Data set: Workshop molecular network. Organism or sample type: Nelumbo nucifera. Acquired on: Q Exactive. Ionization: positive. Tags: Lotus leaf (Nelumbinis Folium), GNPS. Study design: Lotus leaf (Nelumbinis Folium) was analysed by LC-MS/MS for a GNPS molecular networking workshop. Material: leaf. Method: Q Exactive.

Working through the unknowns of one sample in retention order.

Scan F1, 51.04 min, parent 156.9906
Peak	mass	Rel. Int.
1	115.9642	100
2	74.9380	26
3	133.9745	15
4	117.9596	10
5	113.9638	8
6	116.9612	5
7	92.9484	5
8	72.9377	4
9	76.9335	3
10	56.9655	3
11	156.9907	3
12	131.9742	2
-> Reads as inorganic or metal-containing ion. Confidence 0.80.

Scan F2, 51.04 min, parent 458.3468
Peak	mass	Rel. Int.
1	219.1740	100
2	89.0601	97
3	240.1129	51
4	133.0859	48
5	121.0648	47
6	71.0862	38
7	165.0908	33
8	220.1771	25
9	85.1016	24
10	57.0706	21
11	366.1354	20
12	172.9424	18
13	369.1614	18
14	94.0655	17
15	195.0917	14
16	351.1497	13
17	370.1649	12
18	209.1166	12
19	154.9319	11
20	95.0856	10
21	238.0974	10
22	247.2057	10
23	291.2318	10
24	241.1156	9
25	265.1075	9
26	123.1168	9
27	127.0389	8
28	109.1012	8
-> Ion formula probably C25H48NO6+. Confidence 0.83.
Peak assignments: 247.2057 C17H27O+; 219.1740 C15H23O+; 209.1166 C12H17O3+; 165.0908 C10H13O2+; 127.0389 C6H7O3+; 123.1168 C9H15+; 121.0648 C8H9O+; 109.1012 C8H13+; 95.0856 C7H11+; 85.1016 C6H13+; 71.0862 C5H11+; 57.0706 C4H9+
Possible structures for C25H44O6 [M+NH4]+ (probability): CCCCCCCCCc1ccc(OCCOCCOCCOCCOCCO)cc1: 19%; other: 81%

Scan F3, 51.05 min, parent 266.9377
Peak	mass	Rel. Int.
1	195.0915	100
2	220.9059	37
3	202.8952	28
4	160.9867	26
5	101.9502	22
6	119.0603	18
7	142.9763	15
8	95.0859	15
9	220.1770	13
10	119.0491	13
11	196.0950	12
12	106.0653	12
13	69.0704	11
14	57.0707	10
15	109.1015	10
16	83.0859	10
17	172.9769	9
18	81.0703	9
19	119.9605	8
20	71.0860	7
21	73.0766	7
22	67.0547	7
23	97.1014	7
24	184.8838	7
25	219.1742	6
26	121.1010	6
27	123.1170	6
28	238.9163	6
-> Unassigned.

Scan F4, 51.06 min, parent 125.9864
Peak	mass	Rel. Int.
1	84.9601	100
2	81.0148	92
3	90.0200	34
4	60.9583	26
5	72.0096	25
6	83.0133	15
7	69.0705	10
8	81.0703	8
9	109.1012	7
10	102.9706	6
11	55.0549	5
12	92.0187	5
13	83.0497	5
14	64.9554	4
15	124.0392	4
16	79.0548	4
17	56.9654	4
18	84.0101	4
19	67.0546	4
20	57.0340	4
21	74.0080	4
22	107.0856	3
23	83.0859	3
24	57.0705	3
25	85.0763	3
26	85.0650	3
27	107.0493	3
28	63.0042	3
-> Unassigned.

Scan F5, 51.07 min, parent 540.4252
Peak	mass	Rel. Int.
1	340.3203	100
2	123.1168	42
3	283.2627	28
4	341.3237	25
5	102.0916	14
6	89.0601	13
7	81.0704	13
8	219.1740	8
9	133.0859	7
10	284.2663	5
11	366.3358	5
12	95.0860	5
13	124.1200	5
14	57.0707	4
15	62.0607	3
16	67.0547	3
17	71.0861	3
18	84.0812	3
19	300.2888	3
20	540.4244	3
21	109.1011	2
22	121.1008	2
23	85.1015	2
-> Ion C31H58NO6+, likely [M+H]+ of C31H57NO6; structure open. Confidence 0.78.
Peak assignments: 540.4244 C31H58NO6+ (precursor); 340.3203 C21H42NO2+; 283.2627 C18H35O2+; 219.1740 C15H23O+; 123.1168 C9H15+; 102.0916 C5H12NO+; 95.0860 C7H11+; 81.0704 C6H9+
Possible structures for C31H57NO6 [M+H]+ (probability): CCCCCCCCCCCCCCCC(=O)OCCN1C(C)(C)CC(OC(=O)CCC(=O)O)CC1(C)C (in silico): 23%; other: 77%

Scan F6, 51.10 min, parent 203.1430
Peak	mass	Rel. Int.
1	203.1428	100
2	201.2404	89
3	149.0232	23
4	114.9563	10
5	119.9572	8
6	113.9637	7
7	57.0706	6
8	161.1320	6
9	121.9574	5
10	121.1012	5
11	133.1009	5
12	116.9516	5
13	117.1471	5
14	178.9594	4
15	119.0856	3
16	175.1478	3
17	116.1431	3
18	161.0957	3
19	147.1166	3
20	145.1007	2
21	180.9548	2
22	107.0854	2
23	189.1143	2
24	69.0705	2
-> Ion formula C14H19O+; adduct and structure open. Possibly formed in the source. Some main peaks are unassigned, so the spectrum may be mixed.

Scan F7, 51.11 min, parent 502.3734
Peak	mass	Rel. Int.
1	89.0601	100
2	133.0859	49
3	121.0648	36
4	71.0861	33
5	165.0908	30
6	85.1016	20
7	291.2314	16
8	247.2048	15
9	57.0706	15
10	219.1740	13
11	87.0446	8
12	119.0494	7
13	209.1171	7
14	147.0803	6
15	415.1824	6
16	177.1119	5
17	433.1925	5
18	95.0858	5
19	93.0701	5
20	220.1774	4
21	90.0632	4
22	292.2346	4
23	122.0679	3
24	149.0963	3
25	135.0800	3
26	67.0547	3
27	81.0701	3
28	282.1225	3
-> Tentatively CCCCCCCCCc1ccc(OCCOCCOCCOCCOCCOCCO)cc1 or a related isomer (C27H48O7, [M+NH4]+). Likely class: Benzene and substituted derivatives. Confidence 0.51.
Peak assignments: 219.1740 C15H23O+; 209.1171 C12H17O3+; 165.0908 C10H13O2+; 147.0803 C10H11O+; 121.0648 C8H9O+; 119.0494 C8H7O+; 95.0858 C7H11+; 93.0701 C7H9+; 87.0446 C4H7O2+; 85.1016 C6H13+; 71.0861 C5H11+; 57.0706 C4H9+
Possible structures for C27H48O7 [M+NH4]+ (probability): CCCCCCC(C)(C)c1ccc(OCCOCCOCCOCCOCCOCCO)cc1: 21%; CCCCCCCCCc1ccc(OCCOCCOCCOCCOCCOCCO)cc1: 14%; other: 65%

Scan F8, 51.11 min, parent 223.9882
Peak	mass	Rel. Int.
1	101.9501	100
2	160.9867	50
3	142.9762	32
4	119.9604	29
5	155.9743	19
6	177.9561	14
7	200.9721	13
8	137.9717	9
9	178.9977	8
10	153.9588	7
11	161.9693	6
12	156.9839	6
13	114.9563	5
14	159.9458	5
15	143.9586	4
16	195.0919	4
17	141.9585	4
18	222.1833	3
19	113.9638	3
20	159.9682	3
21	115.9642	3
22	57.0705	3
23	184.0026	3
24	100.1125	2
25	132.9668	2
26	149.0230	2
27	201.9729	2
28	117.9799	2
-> Reads as inorganic or metal-containing ion. Confidence 0.80.

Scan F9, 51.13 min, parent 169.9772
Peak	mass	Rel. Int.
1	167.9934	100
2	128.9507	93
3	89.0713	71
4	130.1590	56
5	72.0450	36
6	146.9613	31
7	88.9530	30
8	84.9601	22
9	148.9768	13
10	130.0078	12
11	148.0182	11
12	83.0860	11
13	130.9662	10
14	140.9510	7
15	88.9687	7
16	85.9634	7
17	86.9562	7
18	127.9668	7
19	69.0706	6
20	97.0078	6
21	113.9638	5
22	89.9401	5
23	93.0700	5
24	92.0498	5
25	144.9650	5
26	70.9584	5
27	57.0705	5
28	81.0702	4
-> Reads as inorganic or metal-containing ion. Confidence 0.80.

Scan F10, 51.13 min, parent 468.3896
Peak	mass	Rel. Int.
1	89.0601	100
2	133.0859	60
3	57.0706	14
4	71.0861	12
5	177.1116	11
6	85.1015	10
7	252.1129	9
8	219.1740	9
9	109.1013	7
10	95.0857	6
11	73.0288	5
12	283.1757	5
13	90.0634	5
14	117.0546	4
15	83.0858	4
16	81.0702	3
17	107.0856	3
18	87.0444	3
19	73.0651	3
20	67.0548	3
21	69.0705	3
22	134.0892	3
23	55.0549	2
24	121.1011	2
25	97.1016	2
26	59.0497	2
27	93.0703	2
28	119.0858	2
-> Ion C24H54NO7+, likely [M+NH4]+ of C24H50O7; structure open. Likely class: Organooxygen compounds. Confidence 0.75.
Peak assignments: 283.1757 C12H27O7+; 219.1740 C15H23O+; 117.0546 C5H9O3+; 109.1013 C8H13+; 95.0857 C7H11+; 85.1015 C6H13+; 73.0288 C3H5O2+; 71.0861 C5H11+; 57.0706 C4H9+
Possible structures for C24H50O7 [M+NH4]+ (probability): Hexaethylene glycol monododecyl ether, CCCCCCCCCCCCOCCOCCOCCOCCOCCOCCO: 31%; other: 69%

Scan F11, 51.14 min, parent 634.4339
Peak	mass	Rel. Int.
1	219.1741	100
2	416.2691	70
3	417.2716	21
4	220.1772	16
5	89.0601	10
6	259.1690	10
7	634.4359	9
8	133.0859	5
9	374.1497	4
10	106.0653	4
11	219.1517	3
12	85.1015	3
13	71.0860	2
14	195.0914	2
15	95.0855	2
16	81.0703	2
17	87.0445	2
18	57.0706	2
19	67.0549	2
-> Fragments with one fitting formula: 133.0859 C6H13O3+, 89.0601 C4H9O2+.

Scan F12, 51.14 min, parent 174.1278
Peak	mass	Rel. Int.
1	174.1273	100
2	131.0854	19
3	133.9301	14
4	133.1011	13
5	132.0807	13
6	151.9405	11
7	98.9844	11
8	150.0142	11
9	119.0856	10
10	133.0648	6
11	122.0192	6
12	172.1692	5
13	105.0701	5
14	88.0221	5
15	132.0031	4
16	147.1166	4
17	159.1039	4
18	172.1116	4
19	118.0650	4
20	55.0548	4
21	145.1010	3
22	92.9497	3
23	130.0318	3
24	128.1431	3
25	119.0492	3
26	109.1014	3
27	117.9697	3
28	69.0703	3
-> Ion formula C12H16N+; adduct and structure open.

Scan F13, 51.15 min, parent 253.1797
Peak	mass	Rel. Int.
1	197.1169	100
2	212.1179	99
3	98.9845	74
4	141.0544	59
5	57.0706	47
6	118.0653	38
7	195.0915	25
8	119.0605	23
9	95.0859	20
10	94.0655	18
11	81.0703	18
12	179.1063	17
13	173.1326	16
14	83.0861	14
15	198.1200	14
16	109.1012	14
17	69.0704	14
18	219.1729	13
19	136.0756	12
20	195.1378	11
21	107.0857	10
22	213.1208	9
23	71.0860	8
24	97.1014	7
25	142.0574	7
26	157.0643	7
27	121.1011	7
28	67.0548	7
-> Ion C15H25O3+, likely [M+H]+ of C15H24O3; structure open. Confidence 0.76.
Peak assignments: 197.1169 C11H17O3+ loss of C4H8; 195.1378 C12H19O2+ loss of C3H6O; 179.1063 C11H15O2+ loss of C4H10O; 173.1326 C13H17+ loss of C2H8O3; 141.0544 C7H9O3+; 121.1011 C9H13+; 109.1012 C8H13+; 107.0857 C8H11+; 97.1014 C7H13+; 95.0859 C7H11+; 83.0861 C6H11+; 81.0703 C6H9+; 71.0860 C5H11+; 69.0704 C5H9+; 67.0548 C5H7+; 57.0706 C4H9+

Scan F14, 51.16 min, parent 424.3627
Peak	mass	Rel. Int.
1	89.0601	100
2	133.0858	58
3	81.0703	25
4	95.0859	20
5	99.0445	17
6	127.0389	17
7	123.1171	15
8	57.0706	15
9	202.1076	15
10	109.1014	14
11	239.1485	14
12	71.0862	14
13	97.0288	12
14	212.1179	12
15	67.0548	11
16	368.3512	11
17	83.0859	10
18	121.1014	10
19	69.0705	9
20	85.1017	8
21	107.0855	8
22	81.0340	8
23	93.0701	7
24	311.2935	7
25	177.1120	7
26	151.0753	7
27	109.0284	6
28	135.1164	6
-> [M+NH4]+ of C22H46O6; probably Laureth-5, CCCCCCCCCCCCOCCOCCOCCOCCOCCO or a near isomer. Confidence 0.72.
Peak assignments: 239.1485 C10H23O6+; 151.0753 C9H11O2+; 135.1164 C10H15+; 127.0389 C6H7O3+; 123.1171 C9H15+; 121.1014 C9H13+; 109.1014 C8H13+; 109.0284 C6H5O2+; 107.0855 C8H11+; 99.0445 C5H7O2+; 97.0288 C5H5O2+; 95.0859 C7H11+; 93.0701 C7H9+; 85.1017 C6H13+; 83.0859 C6H11+; 81.0703 C6H9+; 81.0340 C5H5O+; 71.0862 C5H11+; 69.0705 C5H9+; 67.0548 C5H7+; 57.0706 C4H9+
Possible structures for C22H46O6 [M+NH4]+ (probability): Laureth-5, CCCCCCCCCCCCOCCOCCOCCOCCOCCO: 9%; CCCCCCCCCCC(C)OCCOCCOCCOCCOCCO: 8%; CCCCCCCCCC(CC)OCCOCCOCCOCCOCCO: 5%; other: 78%

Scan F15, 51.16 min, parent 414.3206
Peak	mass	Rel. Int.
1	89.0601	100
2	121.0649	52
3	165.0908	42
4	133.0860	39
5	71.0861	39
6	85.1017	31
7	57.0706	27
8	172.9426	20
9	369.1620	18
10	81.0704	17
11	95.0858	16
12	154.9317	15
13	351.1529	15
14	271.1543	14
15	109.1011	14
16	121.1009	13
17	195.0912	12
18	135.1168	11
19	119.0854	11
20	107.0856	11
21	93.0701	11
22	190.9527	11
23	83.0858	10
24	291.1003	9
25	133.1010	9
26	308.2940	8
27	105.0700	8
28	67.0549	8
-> Ion formula probably C23H44NO5+. Confidence 0.85.
Peak assignments: 271.1543 C14H23O5+; 165.0908 C10H13O2+; 135.1168 C10H15+; 133.1010 C10H13+; 121.1009 C9H13+; 121.0649 C8H9O+; 119.0854 C9H11+; 109.1011 C8H13+; 107.0856 C8H11+; 105.0700 C8H9+; 95.0858 C7H11+; 93.0701 C7H9+; 85.1017 C6H13+; 83.0858 C6H11+; 81.0704 C6H9+; 71.0861 C5H11+; 67.0549 C5H7+; 57.0706 C4H9+

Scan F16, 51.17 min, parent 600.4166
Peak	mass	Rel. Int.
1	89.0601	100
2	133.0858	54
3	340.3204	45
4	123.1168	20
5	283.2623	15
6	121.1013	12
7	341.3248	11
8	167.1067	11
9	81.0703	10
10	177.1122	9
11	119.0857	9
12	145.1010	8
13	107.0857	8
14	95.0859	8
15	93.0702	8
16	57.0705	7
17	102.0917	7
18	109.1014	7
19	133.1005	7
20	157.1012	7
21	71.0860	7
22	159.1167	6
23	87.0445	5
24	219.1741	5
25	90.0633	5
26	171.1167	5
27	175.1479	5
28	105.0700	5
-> Fragments with one fitting formula: 159.1167 C12H15+, 157.1012 C12H13+, 145.1010 C11H13+, 133.0858 C6H13O3+, 123.1168 C9H15+, 121.1013 C9H13+, 119.0857 C9H11+, 109.1014 C8H13+, 107.0857 C8H11+, 102.0917 C5H12NO+, 95.0859 C7H11+, 93.0702 C7H9+, 89.0601 C4H9O2+, 87.0445 C4H7O2+, 81.0703 C6H9+, 71.0860 C5H11+.

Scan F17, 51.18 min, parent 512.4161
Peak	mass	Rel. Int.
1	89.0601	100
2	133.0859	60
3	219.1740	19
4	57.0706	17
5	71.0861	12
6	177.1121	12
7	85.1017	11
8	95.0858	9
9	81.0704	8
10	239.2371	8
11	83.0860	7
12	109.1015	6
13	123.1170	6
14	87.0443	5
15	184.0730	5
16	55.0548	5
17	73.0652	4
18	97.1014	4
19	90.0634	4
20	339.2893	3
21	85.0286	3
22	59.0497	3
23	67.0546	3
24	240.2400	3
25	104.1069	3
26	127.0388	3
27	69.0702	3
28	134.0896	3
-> Ion formula probably C26H58NO8+. Confidence 0.68.
Peak assignments: 239.2371 C16H31O+; 219.1740 C15H23O+; 177.1121 C8H17O4+; 133.0859 C6H13O3+; 123.1170 C9H15+; 109.1015 C8H13+; 97.1014 C7H13+; 95.0858 C7H11+; 89.0601 C4H9O2+; 87.0443 C4H7O2+; 85.1017 C6H13+; 83.0860 C6H11+; 81.0704 C6H9+; 73.0652 C4H9O+; 71.0861 C5H11+; 57.0706 C4H9+; 55.0548 C4H7+
Possible structures for C26H54O8 [M+NH4]+ (probability): Dodecylheptaglycol, CCCCCCCCCCCCOCCOCCOCCOCCOCCOCCOCCO: 35%; other: 65%

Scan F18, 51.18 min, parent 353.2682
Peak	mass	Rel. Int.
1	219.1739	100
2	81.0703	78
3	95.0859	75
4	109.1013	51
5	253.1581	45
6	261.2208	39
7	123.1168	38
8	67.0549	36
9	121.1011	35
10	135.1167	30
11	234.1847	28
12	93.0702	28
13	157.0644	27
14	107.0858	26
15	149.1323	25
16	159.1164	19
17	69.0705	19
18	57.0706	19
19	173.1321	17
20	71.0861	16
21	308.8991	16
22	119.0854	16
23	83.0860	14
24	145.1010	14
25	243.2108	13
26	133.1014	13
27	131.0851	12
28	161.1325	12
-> Tentatively the lipid MG 18:3 (C21H36O4, [M+H]+). Confidence 0.60.
Peak assignments: 261.2208 C18H29O+ loss of C3H8O3; 243.2108 C18H27+; 219.1739 C15H23O+; 173.1321 C13H17+; 161.1325 C12H17+; 159.1164 C12H15+; 157.0644 C11H9O+; 149.1323 C11H17+; 145.1010 C11H13+; 135.1167 C10H15+; 133.1014 C10H13+; 131.0851 C10H11+; 123.1168 C9H15+; 121.1011 C9H13+; 119.0854 C9H11+; 109.1013 C8H13+; 107.0858 C8H11+; 95.0859 C7H11+; 93.0702 C7H9+; 83.0860 C6H11+; 81.0703 C6H9+; 71.0861 C5H11+; 69.0705 C5H9+; 67.0549 C5H7+; 57.0706 C4H9+

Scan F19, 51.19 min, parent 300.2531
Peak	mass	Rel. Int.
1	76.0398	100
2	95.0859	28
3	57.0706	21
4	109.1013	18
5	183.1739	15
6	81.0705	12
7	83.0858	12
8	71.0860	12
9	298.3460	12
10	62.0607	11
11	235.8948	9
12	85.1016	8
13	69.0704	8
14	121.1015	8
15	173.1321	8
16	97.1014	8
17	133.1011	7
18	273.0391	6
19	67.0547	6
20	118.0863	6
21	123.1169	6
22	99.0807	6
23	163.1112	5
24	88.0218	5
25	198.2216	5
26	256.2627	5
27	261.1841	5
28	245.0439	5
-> Ion C17H34NO3+, likely [M+H]+ of C17H33NO3; structure open. Likely class: Carboxylic acids and derivatives. Confidence 0.93.
Peak assignments: 198.2216 C13H28N+; 183.1739 C12H23O+; 163.1112 C11H15O+; 133.1011 C10H13+; 123.1169 C9H15+; 121.1015 C9H13+; 118.0863 C5H12NO2+; 109.1013 C8H13+; 99.0807 C6H11O+; 97.1014 C7H13+; 95.0859 C7H11+; 85.1016 C6H13+; 83.0858 C6H11+; 81.0705 C6H9+; 76.0398 C2H6NO2+; 71.0860 C5H11+; 69.0704 C5H9+; 67.0547 C5H7+; 62.0607 C2H8NO+; 57.0706 C4H9+
Possible structures for C17H33NO3 [M+H]+ (probability): Gly-C15:0, CCCCCCCCCCCCCCC(=O)NCC(=O)O: 30%; propan-2-yl 2-(dodecanoylamino)acetate, CCCCCCCCCCCC(=O)NCC(=O)OC(C)C: 4%; other: 66%
